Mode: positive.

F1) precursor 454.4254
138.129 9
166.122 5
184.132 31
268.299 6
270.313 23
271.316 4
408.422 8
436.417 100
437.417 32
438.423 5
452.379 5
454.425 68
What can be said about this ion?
Mass differences fit H2O to 436.417. Fragment formulas: 436.417 C28H54NO2+, 408.422 C27H54NO+, 184.132 C10H18NO2+, 138.129 C9H16N+. [M+H]+ of C28H55NO3; a weak lead is 10-(octadecylamino)-10-oxodecanoic acid, CCCCCCCCCCCCCCCCCCNC(=O)CCCCCCCCC(=O)O or something close to it. RT = 495 s.
Possible structures for C28H55NO3 [M+H]+ (probability): 10-(octadecylamino)-10-oxodecanoic acid, CCCCCCCCCCCCCCCCCCNC(=O)CCCCCCCCC(=O)O: 0.66; something else: 0.34

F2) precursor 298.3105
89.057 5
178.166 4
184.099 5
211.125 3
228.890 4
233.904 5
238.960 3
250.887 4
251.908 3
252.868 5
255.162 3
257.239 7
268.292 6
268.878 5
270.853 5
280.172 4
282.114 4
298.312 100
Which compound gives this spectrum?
Best ion formula, uncertain: C19H40NO+. RT = 470 s

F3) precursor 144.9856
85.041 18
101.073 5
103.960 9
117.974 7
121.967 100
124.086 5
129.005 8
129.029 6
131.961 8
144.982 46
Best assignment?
Reads as inorganic or metal-containing ion. RT = 488 s

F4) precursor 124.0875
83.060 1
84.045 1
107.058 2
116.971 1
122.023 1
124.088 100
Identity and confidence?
Best ion formula, uncertain: C6H10N3+. RT = 485 s

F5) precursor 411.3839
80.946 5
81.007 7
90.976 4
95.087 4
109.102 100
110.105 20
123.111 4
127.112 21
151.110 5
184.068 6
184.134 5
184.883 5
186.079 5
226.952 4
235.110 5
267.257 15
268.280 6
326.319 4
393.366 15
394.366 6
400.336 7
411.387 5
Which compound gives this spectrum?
Main product ions: 127.112 C8H15O+, 109.102 C8H13+, 95.087 C7H11+. Best ion formula, uncertain: C26H51O3+. RT = 495 s.
Possible structures for C26H50O3 [M+H]+ (probability): 4-(oxolan-2-yl)butan-2-yl octadecanoate, CCCCCCCCCCCCCCCCCC(=O)OC(C)CCC1CCCO1: 0.10; 6-(oxiran-2-yl)hexyl octadecanoate, CCCCCCCCCCCCCCCCCC(=O)OCCCCCCC1CO1: 0.03; something else: 0.87

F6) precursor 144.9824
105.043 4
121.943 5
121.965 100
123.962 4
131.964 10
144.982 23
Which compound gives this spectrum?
Reads as inorganic or metal-containing ion. RT = 502 s

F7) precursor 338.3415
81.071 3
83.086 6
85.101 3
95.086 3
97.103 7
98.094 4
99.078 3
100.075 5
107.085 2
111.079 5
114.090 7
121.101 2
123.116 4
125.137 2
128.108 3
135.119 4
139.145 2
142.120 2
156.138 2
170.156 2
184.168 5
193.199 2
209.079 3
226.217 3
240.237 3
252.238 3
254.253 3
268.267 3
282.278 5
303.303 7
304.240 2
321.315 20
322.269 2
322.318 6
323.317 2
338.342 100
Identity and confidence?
Mass differences fit NH3 to 321.315, H2O + NH3 to 303.303, C4H8 to 282.278. Fragment formulas: 321.315 C22H41O+, 303.303 C22H39+, 282.278 C18H36NO+, 83.086 C6H11+. Likely the lipid FA 22:1 amide (C22H43NO, [M+H]+). RT = 497 s

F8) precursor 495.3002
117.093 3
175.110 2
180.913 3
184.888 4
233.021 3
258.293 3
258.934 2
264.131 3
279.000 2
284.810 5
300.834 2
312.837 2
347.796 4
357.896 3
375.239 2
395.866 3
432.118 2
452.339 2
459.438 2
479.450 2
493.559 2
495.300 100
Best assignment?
Ion formula C29H45NaO3P+; adduct and structure open. This ion alone may not settle the call. RT = 494 s

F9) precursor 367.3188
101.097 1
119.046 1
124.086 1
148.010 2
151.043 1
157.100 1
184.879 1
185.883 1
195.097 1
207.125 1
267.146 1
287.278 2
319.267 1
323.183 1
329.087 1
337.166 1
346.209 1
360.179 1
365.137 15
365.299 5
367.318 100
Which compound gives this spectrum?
Best ion formula, uncertain: C23H43O3+. This scan alone may not settle the call. RT = 483 s

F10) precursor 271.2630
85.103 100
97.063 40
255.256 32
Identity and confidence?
Best ion formula, uncertain: C17H35O2+. RT = 466 s

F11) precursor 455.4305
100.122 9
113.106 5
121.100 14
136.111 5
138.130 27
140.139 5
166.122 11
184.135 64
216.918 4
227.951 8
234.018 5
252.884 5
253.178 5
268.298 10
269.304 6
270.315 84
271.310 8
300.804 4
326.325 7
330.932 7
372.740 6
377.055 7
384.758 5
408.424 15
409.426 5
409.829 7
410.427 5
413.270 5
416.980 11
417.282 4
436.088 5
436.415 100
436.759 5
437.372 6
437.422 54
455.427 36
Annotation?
Mass differences fit H2O to 437.422. Best ion formula, uncertain: C28H56NO3+. The selected precursor is its M+1 isotope peak. RT = 496 s

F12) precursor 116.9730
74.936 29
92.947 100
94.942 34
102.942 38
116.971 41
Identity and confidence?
Reads as inorganic or metal-containing ion. RT = 465 s

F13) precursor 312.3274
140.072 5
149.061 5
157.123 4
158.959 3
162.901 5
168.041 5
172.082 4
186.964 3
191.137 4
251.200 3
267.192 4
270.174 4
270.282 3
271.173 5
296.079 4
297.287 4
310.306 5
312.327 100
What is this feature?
Mass differences fit C3H6 to 270.282. Best ion formula, uncertain: C20H42NO+. This scan alone may not settle the call. RT = 490 s

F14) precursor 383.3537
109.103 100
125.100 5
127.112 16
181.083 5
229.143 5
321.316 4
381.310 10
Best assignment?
Ion formula C24H47O3+; adduct and structure open. This scan alone may not settle the call. Much of the strong signal is not assigned to this ion. RT = 462 s

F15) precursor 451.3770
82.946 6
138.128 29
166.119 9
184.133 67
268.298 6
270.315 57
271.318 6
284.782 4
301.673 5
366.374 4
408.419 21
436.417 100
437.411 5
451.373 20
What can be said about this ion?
Ion formula C26H52NaO4+; adduct and structure open. This ion alone may not settle the call. Much of the strong signal is not assigned to this ion. RT = 495 s

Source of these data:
Species: Homo sapiens
Instrument: impact
Sample: time: day 18; clinical group: healthy; material: feces; method: C18 reverse phase, ESI positive, Maxis Impact HD; extract: ethanol-water (9:1)
Project: Malawi Legume Study
Tags: Stool, metabolomics
